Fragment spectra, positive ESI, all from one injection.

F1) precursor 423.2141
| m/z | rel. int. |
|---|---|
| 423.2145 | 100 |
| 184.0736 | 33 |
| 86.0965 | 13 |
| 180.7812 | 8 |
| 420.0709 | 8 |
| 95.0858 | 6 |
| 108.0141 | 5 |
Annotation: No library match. No formula scored well. By mass alone: 95.0858 C7H11+, 86.0965 C5H12N+. Eluted at 7.2 min.

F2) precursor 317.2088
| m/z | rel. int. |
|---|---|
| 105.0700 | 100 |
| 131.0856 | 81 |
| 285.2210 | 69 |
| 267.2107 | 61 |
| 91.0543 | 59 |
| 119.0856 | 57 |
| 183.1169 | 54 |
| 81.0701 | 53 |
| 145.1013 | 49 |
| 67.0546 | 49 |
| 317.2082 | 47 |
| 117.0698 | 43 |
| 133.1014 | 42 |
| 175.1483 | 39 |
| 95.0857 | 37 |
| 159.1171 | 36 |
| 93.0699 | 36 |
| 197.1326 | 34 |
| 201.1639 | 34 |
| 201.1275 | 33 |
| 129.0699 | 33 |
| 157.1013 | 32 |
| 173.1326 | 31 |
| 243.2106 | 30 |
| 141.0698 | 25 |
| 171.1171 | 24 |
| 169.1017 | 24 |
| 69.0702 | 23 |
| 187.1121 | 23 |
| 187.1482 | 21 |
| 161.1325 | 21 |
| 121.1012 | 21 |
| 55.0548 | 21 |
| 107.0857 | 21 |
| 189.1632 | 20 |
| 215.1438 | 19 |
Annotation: Tentative composition C18H30NaO3+. A better scan would help confirm this. Eluted at 7.2 min.
Structure candidates for C18H30O3 [M+Na]+, most likely first: NP-40, CC(C)(C)CC(C)(C)c1ccc(OCCOCCO)cc1 (0.26); juvenile hormone I, CCC(=CCCC(C)=CC(=O)OC)CCC1OC1(C)CC (0.05); none of these (0.69)
Peak formulas, by exact mass: 55.0548 C4H7+; 67.0546 C5H7+; 69.0702 C5H9+; 81.0701 C6H9+; 91.0543 C7H7+; 93.0699 C7H9+; 95.0857 C7H11+; 105.0700 C8H9+; 107.0857 C8H11+; 117.0698 C9H9+; 119.0856 C9H11+; 121.1012 C9H13+; 129.0699 C10H9+; 131.0856 C10H11+; 133.1014 C10H13+; 141.0698 C11H9+; 145.1013 C11H13+; 157.1013 C12H13+; 159.1171 C12H15+; 161.1325 C12H17+; 169.1017 C13H13+; 171.1171 C13H15+; 173.1326 C13H17+; 175.1483 C13H19+; 187.1482 C14H19+; 189.1632 C14H21+; 197.1326 C15H17+; 201.1639 C15H21+; 215.1438 C15H19O+; 243.2106 C18H27+ (H3NaO3 lost); 317.2082 C18H30NaO3+ (precursor)

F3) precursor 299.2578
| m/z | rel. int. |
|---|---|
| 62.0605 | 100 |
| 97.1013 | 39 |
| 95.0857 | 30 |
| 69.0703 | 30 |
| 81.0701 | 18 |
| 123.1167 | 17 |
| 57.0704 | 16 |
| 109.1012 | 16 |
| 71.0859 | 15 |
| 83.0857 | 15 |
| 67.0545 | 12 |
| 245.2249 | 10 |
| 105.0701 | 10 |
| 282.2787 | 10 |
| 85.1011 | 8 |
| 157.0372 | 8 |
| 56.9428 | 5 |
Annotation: Tentative composition C18H35O3+. Possibly formed in the source. Eluted at 7.2 min.
Peak formulas, by exact mass: 57.0704 C4H9+; 67.0545 C5H7+; 69.0703 C5H9+; 71.0859 C5H11+; 81.0701 C6H9+; 83.0857 C6H11+; 85.1011 C6H13+; 95.0857 C7H11+; 97.1013 C7H13+; 105.0701 C8H9+; 109.1012 C8H13+; 123.1167 C9H15+

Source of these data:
Organism: Mus musculus
MS platform: Q Exactive
Preparation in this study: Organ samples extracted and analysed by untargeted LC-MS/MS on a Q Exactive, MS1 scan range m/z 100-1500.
Material: heart
Sex: female
Dataset: ABX 3D Mouse Plates 22-28
Accession: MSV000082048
